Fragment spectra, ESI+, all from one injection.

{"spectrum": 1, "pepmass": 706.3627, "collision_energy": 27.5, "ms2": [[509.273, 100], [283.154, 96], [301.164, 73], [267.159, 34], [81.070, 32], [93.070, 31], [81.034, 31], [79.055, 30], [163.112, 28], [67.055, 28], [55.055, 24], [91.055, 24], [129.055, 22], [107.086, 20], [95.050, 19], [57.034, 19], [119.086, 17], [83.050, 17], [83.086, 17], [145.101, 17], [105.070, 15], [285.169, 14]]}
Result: Tentatively the lipid MGDG 24:5;O5 (C33H52O15, [M+NH4]+).

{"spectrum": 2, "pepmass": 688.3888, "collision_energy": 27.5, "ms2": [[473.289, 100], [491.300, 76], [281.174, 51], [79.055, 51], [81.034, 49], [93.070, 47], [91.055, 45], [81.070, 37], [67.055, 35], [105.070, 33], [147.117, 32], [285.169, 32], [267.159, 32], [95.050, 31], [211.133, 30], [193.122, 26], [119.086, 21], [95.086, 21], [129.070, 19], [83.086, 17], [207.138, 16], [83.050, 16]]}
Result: Likely formula C34H54O13 ([M+NH4]+, ion C34H58NO13+).

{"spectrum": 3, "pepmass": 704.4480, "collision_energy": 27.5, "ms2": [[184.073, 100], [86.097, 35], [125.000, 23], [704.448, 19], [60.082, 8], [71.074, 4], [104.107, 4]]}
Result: Peaks explained: 184.073 C5H15NO4P+, 125.000 C2H6O4P+, 86.097 C5H12N+, 60.082 C3H10N+. Tentatively the lipid PC 28:3;O2 (C36H66NO10P, [M+H]+).

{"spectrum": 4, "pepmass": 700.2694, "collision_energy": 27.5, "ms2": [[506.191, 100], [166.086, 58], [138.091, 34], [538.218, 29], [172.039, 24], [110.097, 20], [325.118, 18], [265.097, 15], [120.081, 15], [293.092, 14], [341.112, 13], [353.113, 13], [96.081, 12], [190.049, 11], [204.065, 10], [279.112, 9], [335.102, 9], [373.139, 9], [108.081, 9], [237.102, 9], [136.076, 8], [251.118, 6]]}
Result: Assigned ions: 506.191 C27H28N3O7+, 166.086 C9H12NO2+. Best ion formula, uncertain: C34H42N3O13+.

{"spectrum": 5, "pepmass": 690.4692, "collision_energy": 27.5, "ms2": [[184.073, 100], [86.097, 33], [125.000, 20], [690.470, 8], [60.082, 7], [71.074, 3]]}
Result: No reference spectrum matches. Candidate ion formulas, none certain: C36H69NO9P+ (84% of fragment height). Top candidate: [M+H]+ of C36H68NO9P. By mass alone: 86.097 C5H12N+.

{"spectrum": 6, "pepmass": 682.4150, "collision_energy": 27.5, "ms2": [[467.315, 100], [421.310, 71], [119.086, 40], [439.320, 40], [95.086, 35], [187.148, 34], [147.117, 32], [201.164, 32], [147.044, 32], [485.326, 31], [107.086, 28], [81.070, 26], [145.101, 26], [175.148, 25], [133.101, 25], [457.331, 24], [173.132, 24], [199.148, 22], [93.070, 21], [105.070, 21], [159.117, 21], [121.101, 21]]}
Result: The ion is C36H60NO11+. Likely class: Prenol lipids.

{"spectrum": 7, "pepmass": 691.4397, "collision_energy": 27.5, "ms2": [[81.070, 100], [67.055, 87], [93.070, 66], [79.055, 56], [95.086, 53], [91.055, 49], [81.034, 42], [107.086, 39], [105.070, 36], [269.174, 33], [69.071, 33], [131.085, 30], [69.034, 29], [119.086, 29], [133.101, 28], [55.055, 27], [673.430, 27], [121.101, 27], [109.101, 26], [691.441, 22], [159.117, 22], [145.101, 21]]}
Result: Best ion formula, uncertain: C39H63O10+.

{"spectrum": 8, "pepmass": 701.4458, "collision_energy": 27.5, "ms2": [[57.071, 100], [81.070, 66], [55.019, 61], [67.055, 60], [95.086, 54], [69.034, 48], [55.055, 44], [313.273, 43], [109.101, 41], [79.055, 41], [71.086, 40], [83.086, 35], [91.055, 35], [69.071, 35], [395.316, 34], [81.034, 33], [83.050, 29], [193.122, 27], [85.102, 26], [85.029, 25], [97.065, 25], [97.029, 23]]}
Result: Best ion formula, uncertain: C37H65O12+.

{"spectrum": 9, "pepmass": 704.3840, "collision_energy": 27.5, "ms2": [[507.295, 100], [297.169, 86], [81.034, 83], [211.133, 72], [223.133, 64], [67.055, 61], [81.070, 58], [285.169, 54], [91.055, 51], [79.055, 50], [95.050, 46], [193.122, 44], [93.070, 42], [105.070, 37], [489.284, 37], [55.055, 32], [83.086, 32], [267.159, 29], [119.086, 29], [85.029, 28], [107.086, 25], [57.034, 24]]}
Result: Likely formula C34H54O14 ([M+NH4]+, ion C34H58NO14+).

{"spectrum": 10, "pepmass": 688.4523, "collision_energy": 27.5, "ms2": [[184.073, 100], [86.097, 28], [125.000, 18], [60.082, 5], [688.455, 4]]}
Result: Peaks explained: 184.073 C5H15NO4P+, 125.000 C2H6O4P+, 86.097 C5H12N+. Best ion formula, uncertain: C36H67NO9P+.

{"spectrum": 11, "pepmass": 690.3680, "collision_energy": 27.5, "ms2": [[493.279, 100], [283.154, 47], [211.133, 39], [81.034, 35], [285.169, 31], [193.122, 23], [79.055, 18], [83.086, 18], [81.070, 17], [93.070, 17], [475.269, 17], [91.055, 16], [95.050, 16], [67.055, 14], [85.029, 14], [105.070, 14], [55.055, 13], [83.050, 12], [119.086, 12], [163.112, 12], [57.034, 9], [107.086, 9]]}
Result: Tentatively the lipid MGDG 24:5;O4 (C33H52O14, [M+NH4]+).

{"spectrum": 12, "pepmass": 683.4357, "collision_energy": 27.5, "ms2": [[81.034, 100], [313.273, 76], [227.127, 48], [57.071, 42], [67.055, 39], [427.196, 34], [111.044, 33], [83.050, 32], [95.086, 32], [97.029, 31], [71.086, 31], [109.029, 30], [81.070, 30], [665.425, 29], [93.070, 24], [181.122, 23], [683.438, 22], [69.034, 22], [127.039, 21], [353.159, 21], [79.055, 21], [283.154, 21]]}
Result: Best ion formula, uncertain: C37H63O11+.

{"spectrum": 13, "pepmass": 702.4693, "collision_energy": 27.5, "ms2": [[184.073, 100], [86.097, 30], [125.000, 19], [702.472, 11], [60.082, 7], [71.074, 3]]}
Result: Best ion formula, uncertain: C37H69NO9P+.

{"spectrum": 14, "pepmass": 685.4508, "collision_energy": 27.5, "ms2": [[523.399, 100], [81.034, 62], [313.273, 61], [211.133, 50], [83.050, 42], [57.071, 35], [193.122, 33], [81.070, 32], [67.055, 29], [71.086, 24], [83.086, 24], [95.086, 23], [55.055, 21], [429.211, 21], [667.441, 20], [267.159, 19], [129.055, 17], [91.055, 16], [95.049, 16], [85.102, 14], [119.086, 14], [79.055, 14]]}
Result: Best ion formula, uncertain: C37H65O11+.

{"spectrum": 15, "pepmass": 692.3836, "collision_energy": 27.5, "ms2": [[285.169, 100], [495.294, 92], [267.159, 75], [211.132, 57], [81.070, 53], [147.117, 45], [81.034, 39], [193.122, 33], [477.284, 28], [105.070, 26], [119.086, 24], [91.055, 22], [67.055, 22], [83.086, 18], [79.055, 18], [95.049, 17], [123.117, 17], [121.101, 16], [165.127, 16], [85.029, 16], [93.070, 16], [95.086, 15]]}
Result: Probably MGDG 24:4;O4, C33H54O14, as [M+NH4]+.

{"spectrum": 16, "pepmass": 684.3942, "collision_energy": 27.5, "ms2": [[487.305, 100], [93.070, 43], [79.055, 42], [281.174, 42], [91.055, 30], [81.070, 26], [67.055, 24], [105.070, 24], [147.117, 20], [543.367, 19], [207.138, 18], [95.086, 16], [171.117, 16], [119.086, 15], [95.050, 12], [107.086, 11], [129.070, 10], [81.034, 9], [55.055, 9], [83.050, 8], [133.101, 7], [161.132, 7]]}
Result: Fragments: 487.305 C29H43O6+, 93.070 C7H9+, 79.055 C6H7+. Likely formula C35H54O12 ([M+NH4]+, ion C35H58NO12+).

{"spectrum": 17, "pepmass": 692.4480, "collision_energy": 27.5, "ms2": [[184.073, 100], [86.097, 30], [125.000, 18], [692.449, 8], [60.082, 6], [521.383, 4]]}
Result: Best ion formula, uncertain: C35H67NO10P+.

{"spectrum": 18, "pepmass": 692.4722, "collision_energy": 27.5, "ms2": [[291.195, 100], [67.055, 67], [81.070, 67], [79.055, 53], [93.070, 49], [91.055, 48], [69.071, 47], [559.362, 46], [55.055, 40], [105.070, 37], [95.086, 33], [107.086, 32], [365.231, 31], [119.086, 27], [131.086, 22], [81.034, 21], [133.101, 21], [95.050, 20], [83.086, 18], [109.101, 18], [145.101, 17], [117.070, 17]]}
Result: Likely formula C39H62O9 ([M+NH4]+, ion C39H66NO9+).

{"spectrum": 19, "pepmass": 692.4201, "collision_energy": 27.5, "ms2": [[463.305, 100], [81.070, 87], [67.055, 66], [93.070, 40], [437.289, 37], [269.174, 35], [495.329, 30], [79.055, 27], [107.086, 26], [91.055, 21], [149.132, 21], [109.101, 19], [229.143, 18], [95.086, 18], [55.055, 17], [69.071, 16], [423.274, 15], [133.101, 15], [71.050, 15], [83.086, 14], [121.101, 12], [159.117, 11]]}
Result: Best ion formula, uncertain: C34H62NO13+.

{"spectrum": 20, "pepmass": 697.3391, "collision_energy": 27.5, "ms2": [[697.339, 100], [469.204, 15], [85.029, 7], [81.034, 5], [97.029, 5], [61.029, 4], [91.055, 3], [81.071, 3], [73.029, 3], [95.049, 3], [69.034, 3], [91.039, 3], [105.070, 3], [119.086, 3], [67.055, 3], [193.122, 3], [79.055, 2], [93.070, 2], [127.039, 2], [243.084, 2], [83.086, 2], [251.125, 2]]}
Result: Main product ions: 469.204 C21H34NaO10+, 85.029 C4H5O2+. Tentatively the lipid MGDG 24:4;O4 (C33H54O14, [M+Na]+).

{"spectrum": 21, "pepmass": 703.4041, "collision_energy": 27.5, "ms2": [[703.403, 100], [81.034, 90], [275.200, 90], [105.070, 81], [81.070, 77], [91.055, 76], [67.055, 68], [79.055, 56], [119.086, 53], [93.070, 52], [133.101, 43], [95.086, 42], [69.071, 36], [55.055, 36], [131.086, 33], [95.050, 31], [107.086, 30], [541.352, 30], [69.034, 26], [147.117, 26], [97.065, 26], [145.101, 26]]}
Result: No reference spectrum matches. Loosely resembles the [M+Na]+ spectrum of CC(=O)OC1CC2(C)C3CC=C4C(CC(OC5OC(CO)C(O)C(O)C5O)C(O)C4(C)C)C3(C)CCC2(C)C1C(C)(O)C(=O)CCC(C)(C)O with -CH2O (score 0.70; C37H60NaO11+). Candidate ion formulas, none certain: C39H59O11+ (82% of fragment height). Top candidate: [M+H]+ of C39H58O11. Neutral losses: C6H10O5 to 541.352. By mass alone: 133.101 C10H13+, 119.086 C9H11+, 105.070 C8H9+, 93.070 C7H9+, 91.055 C7H7+, 81.070 C6H9+, 81.034 C5H5O+, 79.055 C6H7+. Often a marker: 91.055 (benzyl or tropylium); isomers are possible.

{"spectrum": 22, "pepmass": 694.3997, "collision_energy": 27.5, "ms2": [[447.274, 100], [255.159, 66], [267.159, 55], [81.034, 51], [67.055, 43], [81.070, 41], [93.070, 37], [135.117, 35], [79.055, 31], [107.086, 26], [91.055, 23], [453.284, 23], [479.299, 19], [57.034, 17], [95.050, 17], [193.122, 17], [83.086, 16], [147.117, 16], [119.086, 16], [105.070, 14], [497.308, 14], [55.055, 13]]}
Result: Peaks explained: 267.159 C15H23O4+, 255.159 C14H23O4+, 93.070 C7H9+, 81.070 C6H9+, 81.034 C5H5O+, 67.055 C5H7+. Likely formula C33H56O14 ([M+NH4]+, ion C33H60NO14+).

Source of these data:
Species named by the depositors: Quercus aliena var. acutiserrata
Instrument: Q Exactive
Study: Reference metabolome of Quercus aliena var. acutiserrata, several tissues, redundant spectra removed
